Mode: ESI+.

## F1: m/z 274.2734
41.0386 / 8.7 C3H5+
43.0540 / 16.1 C3H7+
57.0697 / 15.8 C4H9+
58.0650 / 0.9 C3H8N+
70.0660 / 1.7
71.0861 / 2.3 C5H11+
73.0290 / 7.0 C3H5O2+
85.1020 / 1.4 C6H13+ (loss of C10H23NO2)
88.0738 / 4.8
106.0841 / 11.4
106.1184 / 0.8
165.8724 / 3.9
166.8714 / 5.5
167.8908 / 6.7
168.8682 / 11.3
170.8690 / 3.3
172.8612 / 0.7
199.0714 / 0.8
203.1740 / 2.6
256.2624 / 15.6 C16H34NO+ (loss of H2O)
274.2734 / 100.0 C16H36NO2+ (precursor)
Assignment: C16H36NO2+; most likely C16H35NO2 as [M+H]+. No structure assigned.
Possible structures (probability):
  Lauryldiethanolamine, CCCCCCCCCCCCN(CCO)CCO as [M+H]+: 0.29
  Palmitic acid, CCCCCCCCCCCCCCCC(=O)O as [M+NH4]+: 0.05
  other: 0.66

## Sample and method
Sample origin: Homo sapiens
Instrument: 6545 Q-TOF LC/MS
Data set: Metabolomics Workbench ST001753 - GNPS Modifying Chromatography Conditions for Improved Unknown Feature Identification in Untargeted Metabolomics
